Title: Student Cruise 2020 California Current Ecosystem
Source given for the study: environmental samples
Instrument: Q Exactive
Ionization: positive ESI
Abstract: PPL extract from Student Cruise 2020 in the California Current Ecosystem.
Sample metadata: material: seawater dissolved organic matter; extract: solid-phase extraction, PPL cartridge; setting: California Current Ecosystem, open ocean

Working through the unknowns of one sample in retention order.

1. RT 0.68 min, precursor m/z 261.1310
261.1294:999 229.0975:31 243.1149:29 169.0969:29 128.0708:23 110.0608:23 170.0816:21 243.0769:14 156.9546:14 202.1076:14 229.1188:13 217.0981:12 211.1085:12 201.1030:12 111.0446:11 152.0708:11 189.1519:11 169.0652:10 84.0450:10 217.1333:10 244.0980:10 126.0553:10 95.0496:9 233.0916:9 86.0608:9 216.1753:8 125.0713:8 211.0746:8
Small ions: 152.0708 C8H10NO2+, 128.0708 C6H10NO2+, 126.0553 C6H8NO2+, 125.0713 C6H9N2O+, 110.0608 C6H8NO+, 95.0496 C6H7O+, 86.0608 C4H8NO+, 84.0450 C4H6NO+.

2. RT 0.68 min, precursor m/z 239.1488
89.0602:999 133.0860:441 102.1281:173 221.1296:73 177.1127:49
Likely pentaethylene glycol, OCCOCCOCCOCCOCCO (C10H22O6, [M+H]+). Likely class: Organooxygen compounds. A better scan would help confirm this. Estimated probability 0.73.
Candidates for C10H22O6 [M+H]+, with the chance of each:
  pentaethylene glycol, OCCOCCOCCOCCOCCO, p=73%
  not listed, p=27%

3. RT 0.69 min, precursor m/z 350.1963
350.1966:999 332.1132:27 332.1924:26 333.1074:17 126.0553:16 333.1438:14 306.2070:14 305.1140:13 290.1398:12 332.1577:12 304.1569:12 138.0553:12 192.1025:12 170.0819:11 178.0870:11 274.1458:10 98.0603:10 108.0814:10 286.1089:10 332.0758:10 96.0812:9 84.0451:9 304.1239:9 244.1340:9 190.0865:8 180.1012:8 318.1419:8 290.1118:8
Losses from the precursor: CO2 to 306.2070, C2H6O to 304.1569. Ion formula probably C19H28NO5+. A better scan would help confirm this. Estimated probability 0.80.

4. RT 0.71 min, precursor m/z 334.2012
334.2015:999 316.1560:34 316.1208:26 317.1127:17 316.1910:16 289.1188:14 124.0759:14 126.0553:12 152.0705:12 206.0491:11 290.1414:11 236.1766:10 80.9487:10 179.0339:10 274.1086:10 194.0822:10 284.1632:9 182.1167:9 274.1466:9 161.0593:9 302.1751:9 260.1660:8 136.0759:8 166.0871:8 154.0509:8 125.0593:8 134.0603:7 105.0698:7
Losses from the precursor: H2O to 316.1910, CH4O to 302.1751. Ion formula probably C19H28NO4+.

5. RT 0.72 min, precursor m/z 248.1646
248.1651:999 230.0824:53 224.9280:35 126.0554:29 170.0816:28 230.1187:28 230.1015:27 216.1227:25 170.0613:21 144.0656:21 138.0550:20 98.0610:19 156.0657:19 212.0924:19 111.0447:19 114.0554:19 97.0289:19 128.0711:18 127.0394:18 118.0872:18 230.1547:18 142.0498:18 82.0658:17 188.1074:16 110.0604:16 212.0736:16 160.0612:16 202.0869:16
Losses from the precursor: H2O to 230.1547. Ion formula probably C15H22NO2+.

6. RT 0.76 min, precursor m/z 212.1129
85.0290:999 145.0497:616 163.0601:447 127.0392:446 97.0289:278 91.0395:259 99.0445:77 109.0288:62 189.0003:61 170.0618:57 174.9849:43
Tentatively Methyl beta-galactoside, COC1OC(CO)C(O)C(O)C1O or a related isomer (C7H14O6, [M+NH4]+). Estimated probability 0.51.
Candidates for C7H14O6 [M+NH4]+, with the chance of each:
  Methyl beta-galactoside, COC1OC(CO)C(O)C(O)C1O, p=51%
  1-(5-hydroxy-4-methoxy-1,3-dioxan-2-yl)ethane-1,2-diol, COC1OC(C(O)CO)OCC1O, p=11%
  not listed, p=38%

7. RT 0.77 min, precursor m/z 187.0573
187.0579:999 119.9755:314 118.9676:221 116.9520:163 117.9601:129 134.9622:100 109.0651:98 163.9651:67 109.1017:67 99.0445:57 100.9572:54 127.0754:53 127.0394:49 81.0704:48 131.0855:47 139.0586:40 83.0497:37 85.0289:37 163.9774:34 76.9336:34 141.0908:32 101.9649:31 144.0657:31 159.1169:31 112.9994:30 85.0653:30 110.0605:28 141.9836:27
Ion formula probably C6H12NaO5+.

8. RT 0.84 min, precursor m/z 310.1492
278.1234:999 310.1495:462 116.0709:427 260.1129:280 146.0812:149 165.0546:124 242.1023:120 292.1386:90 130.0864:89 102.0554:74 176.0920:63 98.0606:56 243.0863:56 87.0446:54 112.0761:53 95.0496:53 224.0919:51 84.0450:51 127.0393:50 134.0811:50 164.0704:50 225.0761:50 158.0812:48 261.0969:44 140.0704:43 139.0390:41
Losses from the precursor: CH4O to 278.1234. Likely formula C12H23NO8 ([M+H]+, ion C12H24NO8+). Likely class: Organooxygen compounds. Estimated probability 1.00.

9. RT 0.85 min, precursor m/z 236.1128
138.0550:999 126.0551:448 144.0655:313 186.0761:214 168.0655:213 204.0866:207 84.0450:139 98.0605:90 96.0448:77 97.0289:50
Losses from the precursor: CH4O to 204.0866. [M+H]+ of C9H17NO6; probably Methyl 2-acetamido-2-deoxy-glucopyranoside, COC1OC(CO)C(O)C(O)C1NC(C)=O or a near isomer. Estimated probability 0.78.

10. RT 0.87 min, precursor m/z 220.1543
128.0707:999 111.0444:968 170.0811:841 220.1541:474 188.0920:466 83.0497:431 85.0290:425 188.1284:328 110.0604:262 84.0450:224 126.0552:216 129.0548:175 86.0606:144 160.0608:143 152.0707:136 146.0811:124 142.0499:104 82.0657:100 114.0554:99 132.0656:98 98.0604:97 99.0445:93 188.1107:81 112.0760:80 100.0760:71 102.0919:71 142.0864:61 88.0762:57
Losses from the precursor: CH4O to 188.1284. Likely formula C10H21NO4 ([M+H]+, ion C10H22NO4+).

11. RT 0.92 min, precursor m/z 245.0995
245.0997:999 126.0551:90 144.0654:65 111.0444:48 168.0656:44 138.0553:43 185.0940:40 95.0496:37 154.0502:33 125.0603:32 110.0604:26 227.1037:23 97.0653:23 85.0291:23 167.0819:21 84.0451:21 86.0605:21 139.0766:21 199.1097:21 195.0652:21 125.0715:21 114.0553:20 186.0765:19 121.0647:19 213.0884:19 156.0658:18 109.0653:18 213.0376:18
Ion formula probably C9H18NaO6+. This spectrum alone may not be enough to confirm it.

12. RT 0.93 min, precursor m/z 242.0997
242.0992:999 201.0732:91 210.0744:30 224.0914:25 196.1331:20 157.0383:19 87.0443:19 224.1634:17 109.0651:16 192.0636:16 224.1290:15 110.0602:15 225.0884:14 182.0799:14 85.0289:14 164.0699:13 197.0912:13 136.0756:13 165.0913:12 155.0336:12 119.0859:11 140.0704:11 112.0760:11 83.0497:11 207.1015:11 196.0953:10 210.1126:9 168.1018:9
Losses from the precursor: CH4O to 210.0744, CH2O2 to 196.0953, C2H4O2 to 182.0799. Small ions: 112.0760 C6H10NO+, 87.0443 C4H7O2+, 85.0289 C4H5O2+, 83.0497 C5H7O+.

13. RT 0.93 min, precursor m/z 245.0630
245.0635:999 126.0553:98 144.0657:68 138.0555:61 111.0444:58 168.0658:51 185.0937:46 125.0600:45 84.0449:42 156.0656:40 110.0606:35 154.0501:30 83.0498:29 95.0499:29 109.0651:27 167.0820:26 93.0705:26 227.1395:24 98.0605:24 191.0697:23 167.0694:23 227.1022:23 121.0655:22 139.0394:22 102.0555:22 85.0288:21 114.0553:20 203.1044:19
Ion formula probably C8H14NaO7+. This ion alone may not settle the call.

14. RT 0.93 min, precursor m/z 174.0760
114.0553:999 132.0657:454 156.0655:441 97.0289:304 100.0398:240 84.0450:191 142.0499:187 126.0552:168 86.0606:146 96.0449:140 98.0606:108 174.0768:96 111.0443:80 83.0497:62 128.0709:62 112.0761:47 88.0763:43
Losses from the precursor: H2O to 156.0655, CH4O to 142.0499, C2H2O to 132.0657, C2H4O2 to 114.0553. The ion is C7H12NO4+. A better scan would help confirm this. Estimated probability 0.98.

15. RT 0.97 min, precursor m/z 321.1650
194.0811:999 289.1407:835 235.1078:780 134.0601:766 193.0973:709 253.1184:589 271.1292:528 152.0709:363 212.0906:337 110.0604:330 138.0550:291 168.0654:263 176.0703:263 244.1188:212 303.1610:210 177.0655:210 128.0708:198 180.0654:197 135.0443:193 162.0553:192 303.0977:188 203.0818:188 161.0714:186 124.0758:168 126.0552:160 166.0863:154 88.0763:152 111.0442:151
Losses from the precursor: CH4O to 289.1407. Likely formula C13H24N2O7 ([M+H]+, ion C13H25N2O7+). Estimated probability 0.88.

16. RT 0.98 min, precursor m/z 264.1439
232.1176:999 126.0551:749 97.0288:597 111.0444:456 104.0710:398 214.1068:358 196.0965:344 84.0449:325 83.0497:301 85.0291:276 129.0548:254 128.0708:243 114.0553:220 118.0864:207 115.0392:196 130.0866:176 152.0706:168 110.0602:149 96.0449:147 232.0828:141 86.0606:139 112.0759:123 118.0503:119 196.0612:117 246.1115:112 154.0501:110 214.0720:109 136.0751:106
Losses from the precursor: CH4O to 232.1176, C6H10O4 to 118.0864. The ion is C11H22NO6+. Estimated probability 0.91.

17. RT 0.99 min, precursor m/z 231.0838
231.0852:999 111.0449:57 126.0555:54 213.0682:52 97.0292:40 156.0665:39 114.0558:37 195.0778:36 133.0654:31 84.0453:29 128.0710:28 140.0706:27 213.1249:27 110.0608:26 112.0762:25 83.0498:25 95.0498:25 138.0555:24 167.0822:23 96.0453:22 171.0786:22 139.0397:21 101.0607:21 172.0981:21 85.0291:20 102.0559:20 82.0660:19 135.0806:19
Ion formula probably C8H16NaO6+. A better scan would help confirm this.

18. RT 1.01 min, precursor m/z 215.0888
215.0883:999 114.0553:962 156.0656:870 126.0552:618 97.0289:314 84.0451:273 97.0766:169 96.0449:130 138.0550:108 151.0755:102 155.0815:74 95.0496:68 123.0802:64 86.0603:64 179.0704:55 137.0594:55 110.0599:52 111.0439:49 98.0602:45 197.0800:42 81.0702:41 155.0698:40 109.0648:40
Ion formula probably C8H16NaO5+. A better scan would help confirm this. Much of the strong signal is not assigned to this ion.

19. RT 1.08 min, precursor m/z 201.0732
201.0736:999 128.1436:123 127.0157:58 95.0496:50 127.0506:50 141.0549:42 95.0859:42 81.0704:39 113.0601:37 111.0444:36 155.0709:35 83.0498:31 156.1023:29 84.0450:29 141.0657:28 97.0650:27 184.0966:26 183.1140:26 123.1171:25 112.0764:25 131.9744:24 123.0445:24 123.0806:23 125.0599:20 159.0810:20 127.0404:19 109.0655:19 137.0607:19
Likely formula C7H14O5 ([M+Na]+, ion C7H14NaO5+).
